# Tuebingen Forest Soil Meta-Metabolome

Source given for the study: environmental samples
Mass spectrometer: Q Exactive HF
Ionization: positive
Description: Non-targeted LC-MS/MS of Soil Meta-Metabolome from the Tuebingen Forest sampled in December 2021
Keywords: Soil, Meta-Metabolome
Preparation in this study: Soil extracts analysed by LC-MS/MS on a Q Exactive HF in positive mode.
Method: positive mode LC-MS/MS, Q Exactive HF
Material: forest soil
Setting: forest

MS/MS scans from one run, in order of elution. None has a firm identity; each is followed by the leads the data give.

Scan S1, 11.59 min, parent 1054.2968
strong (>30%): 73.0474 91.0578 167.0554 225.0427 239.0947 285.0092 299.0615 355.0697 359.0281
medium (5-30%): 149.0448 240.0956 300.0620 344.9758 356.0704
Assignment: Reads as siloxane background ion.

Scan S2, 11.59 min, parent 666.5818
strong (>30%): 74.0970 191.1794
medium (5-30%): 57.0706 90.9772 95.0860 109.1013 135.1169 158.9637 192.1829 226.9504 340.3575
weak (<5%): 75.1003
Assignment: Ion formula probably C42H77NNaO3+. This ion alone may not settle the call.
Peaks: 340.3575: C22H46NO+; 191.1794: C14H23+; 109.1013: C8H13+; 95.0860: C7H11+; 74.0970: C4H12N+; 57.0706: C4H9+

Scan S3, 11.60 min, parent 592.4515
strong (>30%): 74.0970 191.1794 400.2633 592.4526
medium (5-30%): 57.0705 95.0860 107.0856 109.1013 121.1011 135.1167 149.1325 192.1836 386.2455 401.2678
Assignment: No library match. Formula: undetermined. Low-mass fragments fit 149.1325 C11H17+, 109.1013 C8H13+, 107.0856 C8H11+, 95.0860 C7H11+.

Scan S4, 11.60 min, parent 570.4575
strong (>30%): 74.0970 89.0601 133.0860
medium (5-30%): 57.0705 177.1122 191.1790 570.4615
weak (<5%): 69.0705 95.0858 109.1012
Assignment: Ion formula probably C29H64NO9+.
Peaks: 570.4615: precursor; 191.1790: C14H23+; 177.1122: C8H17O4+; 109.1012: C8H13+; 95.0858: C7H11+; 89.0601: C4H9O2+; 69.0705: C5H9+; 57.0705: C4H9+

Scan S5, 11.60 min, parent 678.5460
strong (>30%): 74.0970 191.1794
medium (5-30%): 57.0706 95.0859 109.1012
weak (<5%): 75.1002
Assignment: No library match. Formula: undetermined. Low-mass fragments fit 109.1012 C8H13+, 95.0859 C7H11+.

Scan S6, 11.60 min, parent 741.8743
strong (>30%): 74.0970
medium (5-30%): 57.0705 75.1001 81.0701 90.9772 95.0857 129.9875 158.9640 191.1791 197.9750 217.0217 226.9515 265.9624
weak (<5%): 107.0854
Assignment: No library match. Formula: undetermined. Low-mass fragments fit 95.0857 C7H11+, 81.0701 C6H9+.

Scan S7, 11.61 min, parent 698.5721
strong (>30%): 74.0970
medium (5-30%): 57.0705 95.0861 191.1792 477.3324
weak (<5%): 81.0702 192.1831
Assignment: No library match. Formula candidates: C44H76NO5+, score 0.67. Assuming C44H76NO5+: fragment formulas: 191.1792 C14H23+, 95.0861 C7H11+, 81.0702 C6H9+, 57.0705 C4H9+.

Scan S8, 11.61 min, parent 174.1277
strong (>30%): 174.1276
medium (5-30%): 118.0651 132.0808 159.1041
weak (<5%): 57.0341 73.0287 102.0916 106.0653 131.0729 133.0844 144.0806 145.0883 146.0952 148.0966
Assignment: [M+H]+ of C12H15N, probably 2,2,4-Trimethyl-1,2-dihydroquinoline, CC1=CC(C)(C)Nc2ccccc21. Likely class: Quinolines and derivatives.
Candidates for C12H15N [M+H]+, with the chance of each: 2,2,4-Trimethyl-1,2-dihydroquinoline, CC1=CC(C)(C)Nc2ccccc21, p=0.74; none of these, p=0.26
Peaks: 174.1276: precursor; 159.1041: C11H13N+•; 145.0883: C10H11N+•; 144.0806: C10H10N+; 132.0808: C9H10N+; 118.0651: C8H8N+; 106.0653: C7H8N+

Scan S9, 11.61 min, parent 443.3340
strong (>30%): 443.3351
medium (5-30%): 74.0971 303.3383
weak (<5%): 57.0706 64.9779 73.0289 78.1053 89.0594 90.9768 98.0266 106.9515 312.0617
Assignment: Ion formula C23H48NaO6+; adduct and structure open. This ion alone may not settle the call.

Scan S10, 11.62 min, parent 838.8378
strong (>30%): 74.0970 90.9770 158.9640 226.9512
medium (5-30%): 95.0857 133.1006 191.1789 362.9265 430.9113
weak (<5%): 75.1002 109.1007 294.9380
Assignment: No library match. Formula: undetermined. Low-mass fragments fit 95.0857 C7H11+, 74.0970 C4H12N+.

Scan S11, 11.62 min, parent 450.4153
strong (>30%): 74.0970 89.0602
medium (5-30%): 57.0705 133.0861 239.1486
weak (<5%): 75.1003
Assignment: Ion formula probably C25H56NO5+.
Peaks: 57.0705: C4H9+

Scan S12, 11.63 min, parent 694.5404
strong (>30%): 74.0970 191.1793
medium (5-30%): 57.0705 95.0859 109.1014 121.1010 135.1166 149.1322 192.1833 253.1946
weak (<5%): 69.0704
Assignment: Ion formula probably C44H72NO5+.
Peaks: 253.1946: C19H25+; 191.1793: C14H23+; 149.1322: C11H17+; 109.1014: C8H13+; 95.0859: C7H11+; 74.0970: C4H12N+; 69.0704: C5H9+; 57.0705: C4H9+

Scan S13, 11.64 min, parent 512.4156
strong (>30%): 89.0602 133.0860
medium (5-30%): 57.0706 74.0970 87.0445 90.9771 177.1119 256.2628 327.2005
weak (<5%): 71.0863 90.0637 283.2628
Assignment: [M+NH4]+ of C26H54O8; a weak lead is Dodecylheptaglycol, CCCCCCCCCCCCOCCOCCOCCOCCOCCOCCOCCO or something close to it. Likely class: Organooxygen compounds.
Candidates for C26H54O8 [M+NH4]+, with the chance of each: Dodecylheptaglycol, CCCCCCCCCCCCOCCOCCOCCOCCOCCOCCOCCO, p=0.59; none of these, p=0.41
Peaks: 256.2628: C16H34NO+; 177.1119: C8H17O4+; 89.0602: C4H9O2+; 87.0445: C4H7O2+; 71.0863: C5H11+; 57.0706: C4H9+

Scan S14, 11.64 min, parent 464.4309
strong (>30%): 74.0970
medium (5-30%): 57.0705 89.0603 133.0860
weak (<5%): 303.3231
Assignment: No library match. Formula: undetermined. Low-mass fragments fit 74.0970 C4H12N+.

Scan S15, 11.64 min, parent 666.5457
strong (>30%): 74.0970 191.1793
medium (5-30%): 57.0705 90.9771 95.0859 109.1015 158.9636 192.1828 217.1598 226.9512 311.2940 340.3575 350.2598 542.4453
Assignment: Ion formula probably C43H72NO4+.
Peaks: 340.3575: C22H46NO+; 311.2940: C20H39O2+; 217.1598: C15H21O+; 191.1793: C14H23+; 109.1015: C8H13+; 95.0859: C7H11+; 57.0705: C4H9+

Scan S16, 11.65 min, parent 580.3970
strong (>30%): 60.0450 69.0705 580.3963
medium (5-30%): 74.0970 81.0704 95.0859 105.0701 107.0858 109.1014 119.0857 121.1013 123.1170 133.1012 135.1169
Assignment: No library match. Formula: undetermined. Low-mass fragments fit 123.1170 C9H15+, 119.0857 C9H11+, 109.1014 C8H13+, 107.0858 C8H11+, 105.0701 C8H9+, 95.0859 C7H11+, 81.0704 C6H9+.

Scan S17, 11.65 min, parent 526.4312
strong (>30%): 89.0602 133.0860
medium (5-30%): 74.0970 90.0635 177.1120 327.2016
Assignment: Ion formula probably C27H60NO8+.
Candidates for C27H56O8 [M+NH4]+, with the chance of each: CCCCCCCCCCCCCOCCOCCOCCOCCOCCOCCOCCO, p=0.24; CC(C)CCCCCCCCCCOCCOCCOCCOCCOCCOCCOCCO, p=0.03; CCCCCCCCCCCC(C)OCCOCCOCCOCCOCCOCCOCCO (in silico), p=0.03; none of these, p=0.70
Peaks: 327.2016: C14H31O8+

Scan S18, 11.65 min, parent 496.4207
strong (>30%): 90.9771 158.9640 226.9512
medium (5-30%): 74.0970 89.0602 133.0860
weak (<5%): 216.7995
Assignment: Ion formula probably C26H58NO7+. Some main peaks are unassigned, so the spectrum may be mixed.

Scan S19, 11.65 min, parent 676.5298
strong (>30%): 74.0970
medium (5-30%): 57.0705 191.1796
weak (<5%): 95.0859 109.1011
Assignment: Ion formula probably C44H70NO4+.
Peaks: 191.1796: C14H23+; 109.1011: C8H13+; 95.0859: C7H11+; 57.0705: C4H9+

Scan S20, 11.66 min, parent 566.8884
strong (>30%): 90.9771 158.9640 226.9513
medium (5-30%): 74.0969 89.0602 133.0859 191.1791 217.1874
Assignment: Reads as inorganic or metal-containing ion.

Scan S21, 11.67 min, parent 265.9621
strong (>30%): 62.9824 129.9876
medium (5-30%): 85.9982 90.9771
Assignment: Reads as inorganic or metal-containing ion.

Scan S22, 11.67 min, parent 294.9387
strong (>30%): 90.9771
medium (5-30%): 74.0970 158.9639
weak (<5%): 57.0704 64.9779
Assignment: Reads as inorganic or metal-containing ion.

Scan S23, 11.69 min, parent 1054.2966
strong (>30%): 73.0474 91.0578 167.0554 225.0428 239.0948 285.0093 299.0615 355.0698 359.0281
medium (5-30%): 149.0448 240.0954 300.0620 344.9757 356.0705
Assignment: Reads as siloxane background ion.

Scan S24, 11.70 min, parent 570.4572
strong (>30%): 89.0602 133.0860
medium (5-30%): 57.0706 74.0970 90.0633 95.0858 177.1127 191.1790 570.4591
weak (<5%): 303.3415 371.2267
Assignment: Ion formula probably C29H64NO9+.
Peaks: 570.4591: precursor; 191.1790: C14H23+; 177.1127: C8H17O4+; 95.0858: C7H11+; 89.0602: C4H9O2+; 57.0706: C4H9+

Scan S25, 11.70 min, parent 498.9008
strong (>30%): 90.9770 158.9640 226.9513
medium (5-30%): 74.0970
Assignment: Likely salt cluster ion: C7H3O10F6Na6+.

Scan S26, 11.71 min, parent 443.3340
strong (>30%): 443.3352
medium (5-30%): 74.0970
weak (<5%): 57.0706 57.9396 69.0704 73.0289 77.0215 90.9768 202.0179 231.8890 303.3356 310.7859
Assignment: Ion formula C23H48NaO6+; adduct and structure open. This ion alone may not settle the call.

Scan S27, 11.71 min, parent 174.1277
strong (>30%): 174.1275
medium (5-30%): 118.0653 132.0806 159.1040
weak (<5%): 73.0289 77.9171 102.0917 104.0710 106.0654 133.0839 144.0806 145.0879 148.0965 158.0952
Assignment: C12H16N+; most likely C12H15N as [M+H]+. No structure assigned. A better scan would help confirm this.
Candidates for C12H15N [M+H]+, with the chance of each: 2,2,4-Trimethyl-1,2-dihydroquinoline, CC1=CC(C)(C)Nc2ccccc21, p=0.39; 2,3,3a,4,5,6-hexahydro-1H-benzo[de]quinoline, c1cc2c3c(c1)NCCC3CCC2, p=0.03; none of these, p=0.58
Peaks: 174.1275: precursor; 159.1040: C11H13N+•; 145.0879: C10H11N+•; 144.0806: C10H10N+; 132.0806: C9H10N+; 118.0653: C8H8N+; 106.0654: C7H8N+

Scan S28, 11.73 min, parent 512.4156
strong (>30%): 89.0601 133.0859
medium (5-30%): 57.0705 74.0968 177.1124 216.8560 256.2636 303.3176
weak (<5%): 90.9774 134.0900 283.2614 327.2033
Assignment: [M+NH4]+ of C26H54O8; a weak lead is Dodecylheptaglycol, CCCCCCCCCCCCOCCOCCOCCOCCOCCOCCOCCO or something close to it. Likely class: Organooxygen compounds.
Candidates for C26H54O8 [M+NH4]+, with the chance of each: Dodecylheptaglycol, CCCCCCCCCCCCOCCOCCOCCOCCOCCOCCOCCO, p=0.57; none of these, p=0.43
Peaks: 256.2636: C16H34NO+; 177.1124: C8H17O4+; 89.0601: C4H9O2+; 57.0705: C4H9+

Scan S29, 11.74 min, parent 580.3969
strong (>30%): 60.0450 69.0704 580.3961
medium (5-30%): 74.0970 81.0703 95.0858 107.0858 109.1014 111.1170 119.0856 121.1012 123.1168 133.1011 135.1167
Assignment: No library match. Formula: undetermined. Low-mass fragments fit 123.1168 C9H15+, 119.0856 C9H11+, 111.1170 C8H15+, 109.1014 C8H13+, 107.0858 C8H11+, 95.0858 C7H11+, 81.0703 C6H9+, 74.0970 C4H12N+.
